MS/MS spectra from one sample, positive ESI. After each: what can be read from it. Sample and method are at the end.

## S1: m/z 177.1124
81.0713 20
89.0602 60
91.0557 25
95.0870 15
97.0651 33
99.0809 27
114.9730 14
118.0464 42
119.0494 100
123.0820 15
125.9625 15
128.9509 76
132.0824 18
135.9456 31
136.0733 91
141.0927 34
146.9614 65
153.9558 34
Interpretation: Ion formula probably C8H17O4+. Much of the strong signal is not assigned to this ion. Eluted at 1.0 min.

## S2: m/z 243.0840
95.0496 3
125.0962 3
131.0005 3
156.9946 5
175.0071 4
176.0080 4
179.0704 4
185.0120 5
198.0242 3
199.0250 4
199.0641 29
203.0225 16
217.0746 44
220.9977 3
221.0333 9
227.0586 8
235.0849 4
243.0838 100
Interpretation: Composition C9H16NaO6+; not identified further. This ion alone may not settle the call. Eluted at 1.0 min.

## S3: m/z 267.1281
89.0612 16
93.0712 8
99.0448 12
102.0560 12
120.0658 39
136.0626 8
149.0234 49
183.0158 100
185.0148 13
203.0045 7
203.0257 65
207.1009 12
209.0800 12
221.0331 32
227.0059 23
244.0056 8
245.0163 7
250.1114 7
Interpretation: No annotation. Eluted at 0.9 min.

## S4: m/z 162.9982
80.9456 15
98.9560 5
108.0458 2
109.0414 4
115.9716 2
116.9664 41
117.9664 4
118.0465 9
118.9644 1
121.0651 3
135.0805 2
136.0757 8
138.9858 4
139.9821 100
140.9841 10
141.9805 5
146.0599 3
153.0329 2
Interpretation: Reads as inorganic or metal-containing ion. Estimated probability 0.80. Eluted at 1.0 min.

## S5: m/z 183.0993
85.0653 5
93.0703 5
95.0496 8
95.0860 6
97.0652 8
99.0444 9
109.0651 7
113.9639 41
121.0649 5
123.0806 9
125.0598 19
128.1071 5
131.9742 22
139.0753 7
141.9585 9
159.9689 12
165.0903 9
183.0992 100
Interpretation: Small ions: 125.0598 C7H9O2+, 109.0651 C7H9O+, 85.0653 C5H9O+. Eluted at 1.1 min.

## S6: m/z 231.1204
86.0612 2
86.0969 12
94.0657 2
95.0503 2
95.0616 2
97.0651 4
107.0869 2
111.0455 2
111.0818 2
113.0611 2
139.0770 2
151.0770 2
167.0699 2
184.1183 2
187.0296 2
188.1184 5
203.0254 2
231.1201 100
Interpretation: Small ions: 94.0657 C6H8N+, 86.0969 C5H12N+. Eluted at 1.0 min.

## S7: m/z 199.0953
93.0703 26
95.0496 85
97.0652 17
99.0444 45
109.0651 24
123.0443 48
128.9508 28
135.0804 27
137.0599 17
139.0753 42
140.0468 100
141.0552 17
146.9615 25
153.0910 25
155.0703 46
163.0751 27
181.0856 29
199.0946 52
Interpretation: Precursor loses H2O to 181.0856, 2 H2O to 163.0751, C2H4O2 to 139.0753, CH2O2 + H2O to 135.0804. Small ions: 155.0703 C8H11O3+, 141.0552 C7H9O3+, 135.0804 C9H11O+, 123.0443 C7H7O2+, 109.0651 C7H9O+, 99.0444 C5H7O2+, 97.0652 C6H9O+, 95.0496 C6H7O+, 93.0703 C7H9+. Eluted at 0.9 min.

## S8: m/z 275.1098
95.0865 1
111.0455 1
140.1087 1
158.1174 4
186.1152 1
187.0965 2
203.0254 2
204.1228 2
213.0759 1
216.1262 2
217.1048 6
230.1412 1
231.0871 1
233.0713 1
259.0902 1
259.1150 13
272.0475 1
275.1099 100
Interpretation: C10H20NaO7+; most likely C10H20O7 as [M+Na]+. No structure assigned. Eluted at 1.0 min.

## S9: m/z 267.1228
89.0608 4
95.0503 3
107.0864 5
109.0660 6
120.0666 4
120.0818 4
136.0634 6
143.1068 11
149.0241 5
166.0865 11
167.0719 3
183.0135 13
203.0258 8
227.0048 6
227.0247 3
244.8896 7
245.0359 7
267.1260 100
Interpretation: Small ions: 143.1068 C8H15O2+, 107.0864 C8H11+. Eluted at 1.0 min.

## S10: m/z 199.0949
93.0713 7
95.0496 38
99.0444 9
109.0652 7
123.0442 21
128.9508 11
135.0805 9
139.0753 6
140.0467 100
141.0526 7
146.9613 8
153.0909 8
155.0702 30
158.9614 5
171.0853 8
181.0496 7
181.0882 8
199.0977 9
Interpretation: Small ions: 135.0805 C9H11O+, 123.0442 C7H7O2+, 109.0652 C7H9O+, 99.0444 C5H7O2+. Eluted at 1.0 min.

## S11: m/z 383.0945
91.9242 1
95.0503 1
108.9964 1
120.0814 1
125.0972 1 C8H13O+
136.0767 1
140.0700 7
183.1013 1 C10H15O3+
185.0421 19 C6H10NaO5+
213.1264 1
213.2085 1
221.0416 12 C9H10NaO5+
269.7901 1
305.1609 1
305.7176 1
383.0944 100 precursor
Interpretation: [M+Na]+ of C15H20O10; probably COc1cc(C(=O)OC2OC(CO)C(O)C(O)C2O)cc(O)c1OC or a near isomer. Estimated probability 0.82. Eluted at 1.0 min.
Possible structures for C15H20O10 [M+Na]+ (probability): Benzoic acid + 1O, 2MeO, O-Hex, COc1cc(C(=O)OC2OC(CO)C(O)C(O)C2O)cc(OC)c1O, p=0.11; Glucosyringic acid, COc1cc(C(=O)O)cc(OC)c1OC1OC(CO)C(O)C(O)C1O, p=0.10; COc1cc(C(=O)OC2OC(CO)C(O)C(O)C2O)cc(O)c1OC, p=0.06; not listed, p=0.73

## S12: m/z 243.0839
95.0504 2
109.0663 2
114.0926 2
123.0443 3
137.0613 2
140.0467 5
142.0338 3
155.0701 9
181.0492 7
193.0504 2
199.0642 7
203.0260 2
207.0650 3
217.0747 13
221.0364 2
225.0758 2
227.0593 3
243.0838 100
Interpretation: Composition C9H16NaO6+; not identified further. This ion alone may not settle the call. Eluted at 1.1 min.

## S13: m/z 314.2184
87.0446 100 C4H7O2+
89.0611 11
114.0917 23
116.0714 6
131.0720 20
149.0618 15
159.0674 11
173.9988 5
175.0987 13
176.0940 12
216.1231 38 C10H18NO4+ (loss of C3H14O3)
218.9948 22
219.1224 38 C10H19O5+ (loss of C3H13NO2)
237.1369 14
257.0129 9
265.0082 8
275.0253 16
293.0360 16
Interpretation: Ion formula probably C13H32NO7+. A better scan would help confirm this. Estimated probability 0.52. Eluted at 1.1 min.

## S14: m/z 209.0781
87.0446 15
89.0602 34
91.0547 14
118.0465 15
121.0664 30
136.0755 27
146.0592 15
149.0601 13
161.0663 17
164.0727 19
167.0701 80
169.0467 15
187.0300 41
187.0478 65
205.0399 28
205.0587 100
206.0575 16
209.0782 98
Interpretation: Small ions: 89.0602 C4H9O2+, 87.0446 C4H7O2+. Eluted at 0.9 min.

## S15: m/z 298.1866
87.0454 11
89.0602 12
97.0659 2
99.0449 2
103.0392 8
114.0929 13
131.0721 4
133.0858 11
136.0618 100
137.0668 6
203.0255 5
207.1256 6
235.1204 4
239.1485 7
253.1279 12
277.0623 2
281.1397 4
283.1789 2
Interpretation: Ion formula probably C12H28NO7+. A better scan would help confirm this. Eluted at 1.0 min.

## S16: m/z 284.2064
89.0602 59 C4H9O2+
90.0635 3
107.0705 1
133.0859 50
134.0893 5
151.0963 5 C6H15O4+
177.1120 9
195.1224 4
239.1487 100 C10H23O6+ (loss of C2H7N)
240.1520 14
241.1539 1
284.2068 3 precursor
Interpretation: Tentatively 3,6,9,12,15-Pentaoxaheptadecan-1-ol, CCOCCOCCOCCOCCOCCO (C12H26O6, [M+NH4]+). Class: Organooxygen compounds. Estimated probability 0.55. Eluted at 1.0 min.
Possible structures for C12H26O6 [M+NH4]+ (probability): 3,6,9,12,15-Pentaoxaheptadecan-1-ol, CCOCCOCCOCCOCCOCCO, p=0.55; not listed, p=0.45

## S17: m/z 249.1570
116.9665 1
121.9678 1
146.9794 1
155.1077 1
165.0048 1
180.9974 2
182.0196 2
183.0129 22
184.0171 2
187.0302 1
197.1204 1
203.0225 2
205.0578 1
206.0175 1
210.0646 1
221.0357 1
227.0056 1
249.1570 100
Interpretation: Composition C12H22N2NaO2+; not identified further. This ion alone may not settle the call. Eluted at 0.8 min.

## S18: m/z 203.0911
83.0496 28 C5H7O+
86.0605 15
101.0601 77 C5H9O2+
111.0443 100 C6H7O2+ (loss of C3H8O3)
112.0476 8
123.0805 9 C8H11O+ (loss of CH4O4)
129.0546 76 C6H9O3+ (loss of C3H6O2)
139.0752 7 C8H11O2+ (loss of CH2O2 + H2O)
141.0909 13 C8H13O2+ (loss of CH2O3)
146.0599 27
147.0650 25 C6H11O4+ (loss of C3H4O)
157.0857 7 C8H13O3+ (loss of CH2O2)
159.0326 11
169.0858 9
184.1331 16
185.0119 18
188.0704 44
203.0911 68 precursor
Interpretation: Ion formula probably C9H15O5+. Estimated probability 0.62. Eluted at 0.9 min.

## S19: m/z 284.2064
89.0602 56 C4H9O2+
90.0634 3
107.0707 1
133.0859 51
134.0892 4
151.0964 4 C6H15O4+
177.1119 10
178.1151 1
195.1227 3
239.1486 100 C10H23O6+ (loss of C2H7N)
240.1520 15
284.2065 3 precursor
Interpretation: Tentatively 3,6,9,12,15-Pentaoxaheptadecan-1-ol, CCOCCOCCOCCOCCOCCO (C12H26O6, [M+NH4]+). Class: Organooxygen compounds. Estimated probability 0.55. Eluted at 0.9 min.
Possible structures for C12H26O6 [M+NH4]+ (probability): 3,6,9,12,15-Pentaoxaheptadecan-1-ol, CCOCCOCCOCCOCCOCCO, p=0.55; not listed, p=0.45

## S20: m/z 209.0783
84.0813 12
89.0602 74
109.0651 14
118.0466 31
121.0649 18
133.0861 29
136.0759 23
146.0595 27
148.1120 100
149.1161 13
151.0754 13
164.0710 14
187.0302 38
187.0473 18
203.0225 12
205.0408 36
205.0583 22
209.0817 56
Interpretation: Small ions: 136.0759 C8H10NO+, 109.0651 C7H9O+, 89.0602 C4H9O2+. Eluted at 1.0 min.

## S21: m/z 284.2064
87.0445 2
89.0602 55 C4H9O2+
90.0634 2
133.0860 49
134.0892 4
151.0965 5 C6H15O4+
177.1120 8
195.1226 4
239.1487 100 C10H23O6+ (loss of C2H7N)
240.1521 14
241.1527 2
284.2064 2 precursor
Interpretation: Tentatively 3,6,9,12,15-Pentaoxaheptadecan-1-ol, CCOCCOCCOCCOCCOCCO (C12H26O6, [M+NH4]+). Class: Organooxygen compounds. Estimated probability 0.55. Eluted at 1.1 min.
Possible structures for C12H26O6 [M+NH4]+ (probability): 3,6,9,12,15-Pentaoxaheptadecan-1-ol, CCOCCOCCOCCOCCOCCO, p=0.55; not listed, p=0.45

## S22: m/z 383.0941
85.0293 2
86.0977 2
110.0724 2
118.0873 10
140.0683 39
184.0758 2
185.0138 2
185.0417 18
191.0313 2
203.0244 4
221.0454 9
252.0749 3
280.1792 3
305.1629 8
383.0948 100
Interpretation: Composition C15H20NaO10+; not identified further. Eluted at 0.9 min.

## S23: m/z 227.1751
79.0547 2 C6H7+
84.0449 9 C4H6NO+
86.0968 3 C5H12N+
96.0811 18 C6H10N+
113.1075 4 C6H13N2+
114.0915 13 C6H12NO+
116.0707 5 C5H10NO2+
118.0864 9 C5H12NO2+
167.0700 8
183.0129 4
183.1127 15 C9H15N2O2+ (loss of C3H8)
187.0051 1
187.0300 2
205.0586 1
209.0792 2
209.1646 21 C12H21N2O+ (loss of H2O)
210.1680 3
227.1751 100 precursor
Interpretation: Composition C12H23N2O2+; not identified further. A better scan would help confirm this. Estimated probability 0.91. Eluted at 0.8 min.

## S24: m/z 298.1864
87.0447 96 C4H7O2+
89.0602 100 C4H9O2+
103.0395 57 C4H7O3+
131.0718 37
133.0858 86
183.1149 14
203.0247 15
205.0576 16
207.1255 32 C12H17NO2+•
218.9982 30
219.1257 33
221.0353 16
235.1198 28
237.1363 14
239.1521 48
253.1283 61 C10H21O7+ (loss of C2H7N)
256.0417 14
281.1394 15
Interpretation: Ion formula probably C12H28NO7+. Estimated probability 0.59. Eluted at 0.9 min.

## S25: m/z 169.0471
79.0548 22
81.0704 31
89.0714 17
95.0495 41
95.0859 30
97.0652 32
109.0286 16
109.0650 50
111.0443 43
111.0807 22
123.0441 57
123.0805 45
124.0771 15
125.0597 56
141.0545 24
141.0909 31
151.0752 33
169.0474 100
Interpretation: Ion formula probably C6H10NaO4+. A better scan would help confirm this. Eluted at 0.9 min.

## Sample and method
Listed for the study as a whole: Homo sapiens, environmental samples
MS platform: Orbitrap (Q-Exactive)
Study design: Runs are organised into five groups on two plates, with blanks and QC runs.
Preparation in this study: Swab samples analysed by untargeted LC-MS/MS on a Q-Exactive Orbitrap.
Material: swab
